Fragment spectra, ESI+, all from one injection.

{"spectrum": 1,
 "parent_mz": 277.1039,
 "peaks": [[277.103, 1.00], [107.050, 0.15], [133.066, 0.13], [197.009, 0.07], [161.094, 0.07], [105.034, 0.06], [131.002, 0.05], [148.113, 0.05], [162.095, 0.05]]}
Ion formula probably C13H18NaO5+. This scan alone may not settle the call. Observed at 3.9 min.

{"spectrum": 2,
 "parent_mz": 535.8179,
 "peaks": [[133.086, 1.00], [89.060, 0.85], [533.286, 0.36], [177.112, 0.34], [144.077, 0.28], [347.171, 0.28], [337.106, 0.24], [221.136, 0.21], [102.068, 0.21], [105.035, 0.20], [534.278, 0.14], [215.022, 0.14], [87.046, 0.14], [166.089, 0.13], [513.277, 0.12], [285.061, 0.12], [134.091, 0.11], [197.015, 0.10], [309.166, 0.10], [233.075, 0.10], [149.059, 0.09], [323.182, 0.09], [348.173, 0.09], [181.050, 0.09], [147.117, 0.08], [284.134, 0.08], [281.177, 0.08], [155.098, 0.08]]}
By mass alone: 147.117 C11H15+, 144.077 C5H10N3O2+, 133.086 C6H13O3+, 89.060 C4H9O2+. Often a marker: 133.086 (polyethylene glycol unit), 89.060 (polyethylene glycol unit); isomers are possible. Observed at 3.9 min.

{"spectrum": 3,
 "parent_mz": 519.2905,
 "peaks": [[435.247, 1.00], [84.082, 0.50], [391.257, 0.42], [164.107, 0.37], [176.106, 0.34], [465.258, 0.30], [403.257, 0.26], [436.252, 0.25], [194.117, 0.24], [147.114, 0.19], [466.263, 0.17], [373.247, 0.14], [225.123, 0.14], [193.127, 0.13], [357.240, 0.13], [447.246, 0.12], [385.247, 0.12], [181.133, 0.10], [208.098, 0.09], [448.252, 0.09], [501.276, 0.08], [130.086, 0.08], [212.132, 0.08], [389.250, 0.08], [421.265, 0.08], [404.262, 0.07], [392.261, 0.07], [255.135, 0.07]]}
Ion formula probably C24H43N2O10+. (p = 0.69). Observed at 4.1 min.
Peaks:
130.086 = C6H12NO2+
164.107 = C10H14NO+
176.106 = C11H14NO+
181.133 = C10H17N2O+
194.117 = C11H16NO2+
225.123 = C11H17N2O3+
385.247 = C20H35NO6+•
435.247 = C23H35N2O6+ (loss of CH8O4)
447.246 = C21H37NO9+•
465.258 = C24H37N2O7+ (loss of 3 H2O)
466.263 = C21H40NO10+ (loss of C3H3N)

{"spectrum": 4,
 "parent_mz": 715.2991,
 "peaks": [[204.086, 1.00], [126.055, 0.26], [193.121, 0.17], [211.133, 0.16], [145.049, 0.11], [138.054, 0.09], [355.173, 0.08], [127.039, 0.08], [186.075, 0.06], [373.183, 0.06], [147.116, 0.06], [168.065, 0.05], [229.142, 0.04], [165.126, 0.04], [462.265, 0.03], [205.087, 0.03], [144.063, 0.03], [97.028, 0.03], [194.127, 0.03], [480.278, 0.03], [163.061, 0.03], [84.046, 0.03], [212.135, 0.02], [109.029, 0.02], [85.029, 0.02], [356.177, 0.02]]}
By mass alone: 127.039 C6H7O3+, 126.055 C6H8NO2+. Observed at 4.3 min.

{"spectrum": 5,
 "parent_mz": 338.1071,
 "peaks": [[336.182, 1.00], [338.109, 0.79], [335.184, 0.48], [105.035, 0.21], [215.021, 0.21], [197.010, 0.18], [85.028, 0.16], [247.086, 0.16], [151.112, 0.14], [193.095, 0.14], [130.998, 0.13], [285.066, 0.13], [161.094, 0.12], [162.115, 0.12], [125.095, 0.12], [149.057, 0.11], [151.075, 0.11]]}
Ion formula probably C18H18NaO5+. The selected precursor is its M+1 isotope peak. Observed at 4.3 min.

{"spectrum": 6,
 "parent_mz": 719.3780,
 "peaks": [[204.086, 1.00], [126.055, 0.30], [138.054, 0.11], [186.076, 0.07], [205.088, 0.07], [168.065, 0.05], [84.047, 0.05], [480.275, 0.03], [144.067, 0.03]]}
Ion formula probably C34H59N2O12S+. (p = 0.50). Observed at 4.3 min.
Peaks:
126.055 = C6H8NO2+
138.054 = C7H8NO2+
168.065 = C8H10NO3+
186.076 = C8H12NO4+
204.086 = C8H14NO5+

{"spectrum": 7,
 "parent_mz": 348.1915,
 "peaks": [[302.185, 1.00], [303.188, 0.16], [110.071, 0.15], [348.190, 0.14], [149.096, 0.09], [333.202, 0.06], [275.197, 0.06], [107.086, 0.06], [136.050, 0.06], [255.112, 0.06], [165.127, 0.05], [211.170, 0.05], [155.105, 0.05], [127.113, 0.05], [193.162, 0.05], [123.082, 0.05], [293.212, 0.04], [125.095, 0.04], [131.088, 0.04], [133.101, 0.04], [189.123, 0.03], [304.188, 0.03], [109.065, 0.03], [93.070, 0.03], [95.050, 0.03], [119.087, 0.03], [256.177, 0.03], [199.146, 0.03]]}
Ion C18H26N3O4+, likely [M+H]+ of C18H25N3O4; structure open. Likely class: Carboxylic acids and derivatives. (p = 0.82). Observed at 4.3 min.
Peaks:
107.086 = C8H11+
110.071 = C5H8N3+
136.050 = C6H6N3O+
149.096 = C10H13O+ (loss of C8H13N3O3)
165.127 = C11H17O+ (loss of C7H9N3O3)
211.170 = C13H23O2+ (loss of C5H3N3O2)
255.112 = C15H15N2O2+ (loss of C3H11NO2)
302.185 = C17H24N3O2+ (loss of CH2O2)
348.190 = precursor

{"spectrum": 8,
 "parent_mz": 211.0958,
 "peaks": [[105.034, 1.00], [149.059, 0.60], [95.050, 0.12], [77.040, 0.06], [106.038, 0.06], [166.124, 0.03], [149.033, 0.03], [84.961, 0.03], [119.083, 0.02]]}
Tentatively 2-(2-Hydroxyethoxy)ethyl benzoate, O=C(OCCOCCO)c1ccccc1 (C11H14O4, [M+H]+). This scan alone may not settle the call. (p = 0.68). Observed at 4.3 min.
Peaks:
105.034 = C7H5O+ (loss of C4H10O3)
149.059 = C9H9O2+ (loss of C2H6O2)
Ranked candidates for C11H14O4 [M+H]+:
2-(2-Hydroxyethoxy)ethyl benzoate, O=C(OCCOCCO)c1ccccc1 0.68
none of these 0.32

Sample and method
Organism or sample type: Homo sapiens
Instrument: maXis
Preparation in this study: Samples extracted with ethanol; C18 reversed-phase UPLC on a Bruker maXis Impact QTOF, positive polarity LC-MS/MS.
Method: C18 RP-UPLC maXis Impact positive mode
Clinical group: healthy late preterm infant
Material: feces
